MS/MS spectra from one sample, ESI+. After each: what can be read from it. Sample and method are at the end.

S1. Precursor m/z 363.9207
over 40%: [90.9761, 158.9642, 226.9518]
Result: Reads as inorganic or metal-containing ion. Confidence 0.80. It comes off at 630 s.

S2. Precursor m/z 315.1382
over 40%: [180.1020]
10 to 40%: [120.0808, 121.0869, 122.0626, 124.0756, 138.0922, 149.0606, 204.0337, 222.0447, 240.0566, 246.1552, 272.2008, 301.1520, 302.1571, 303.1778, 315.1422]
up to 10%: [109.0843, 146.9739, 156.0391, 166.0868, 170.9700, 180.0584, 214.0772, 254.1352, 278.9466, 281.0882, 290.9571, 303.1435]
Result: Small ions: 138.0922 C8H12NO+, 120.0808 C8H10N+. It comes off at 280 s.

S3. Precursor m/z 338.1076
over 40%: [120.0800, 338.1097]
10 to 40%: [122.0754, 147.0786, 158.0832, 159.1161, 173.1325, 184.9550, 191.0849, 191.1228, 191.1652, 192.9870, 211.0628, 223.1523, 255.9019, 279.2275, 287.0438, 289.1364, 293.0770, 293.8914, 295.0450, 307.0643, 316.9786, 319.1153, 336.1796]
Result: Tentative formulas, best first: C16H21ClN3OS+, score 0.09. Mass differences fit CH5N to 307.0643. Small ions: 173.1325 C13H17+. It comes off at 138 s.

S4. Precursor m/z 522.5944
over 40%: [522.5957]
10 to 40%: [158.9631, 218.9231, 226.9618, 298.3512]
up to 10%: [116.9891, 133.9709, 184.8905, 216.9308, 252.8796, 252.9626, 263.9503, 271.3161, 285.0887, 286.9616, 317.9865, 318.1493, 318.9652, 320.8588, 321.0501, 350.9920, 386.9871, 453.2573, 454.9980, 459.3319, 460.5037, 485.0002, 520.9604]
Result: Best ion formula, uncertain: C36H76N+. A better scan would help confirm this. It comes off at 631 s.

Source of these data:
Species: Homo sapiens
MS platform: impact
Study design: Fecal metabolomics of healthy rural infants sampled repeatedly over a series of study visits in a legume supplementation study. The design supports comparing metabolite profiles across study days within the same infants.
Time: day 18
Material: feces
Extract: ethanol-water (9:1)
Clinical group: healthy
Method: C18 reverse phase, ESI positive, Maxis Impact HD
Dataset: Malawi Legume Study
Keywords: Stool, metabolomics
Accession: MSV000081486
